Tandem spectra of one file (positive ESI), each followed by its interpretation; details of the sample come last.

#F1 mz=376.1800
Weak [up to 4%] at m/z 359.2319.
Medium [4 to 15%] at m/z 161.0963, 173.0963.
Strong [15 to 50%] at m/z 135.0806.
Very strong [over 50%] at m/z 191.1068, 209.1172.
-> Tentative formulas, best first: C13H30NO11+ (score 0.34, explains 81%). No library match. Eluted at 383 s.

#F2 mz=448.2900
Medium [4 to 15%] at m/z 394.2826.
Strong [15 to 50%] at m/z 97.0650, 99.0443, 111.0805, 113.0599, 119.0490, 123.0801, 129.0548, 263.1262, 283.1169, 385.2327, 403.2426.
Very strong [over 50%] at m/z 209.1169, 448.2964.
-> Formula: undetermined. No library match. Eluted at 383 s.

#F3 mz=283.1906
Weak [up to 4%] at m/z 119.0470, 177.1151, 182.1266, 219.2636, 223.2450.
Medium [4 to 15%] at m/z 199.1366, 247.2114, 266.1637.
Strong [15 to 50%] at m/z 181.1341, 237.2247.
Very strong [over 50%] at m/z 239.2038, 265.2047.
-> Best ion formula, uncertain: C16H27O4+. A better scan would help confirm this. Some main peaks are unassigned, so the spectrum may be mixed. Eluted at 380 s.

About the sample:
Sample origin: Mus musculus; MERS coronavirus
Instrument: LTQ Orbitrap Velos
Preparation in this study: MPLEx chloroform/methanol extraction of lung homogenate; lipid (organic) phase analysed by LC-MS/MS on an LTQ Orbitrap Velos, positive mode, HSS T3 column.
Method: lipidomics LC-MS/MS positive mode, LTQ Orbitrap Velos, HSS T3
Strain: C57BL/6J-hDPP4
Time: day 7
Dose: 5x10^6 pfu
Treatment: icMERS-CoV MA1 infection, 5x10^6 pfu
Material: lung
Project: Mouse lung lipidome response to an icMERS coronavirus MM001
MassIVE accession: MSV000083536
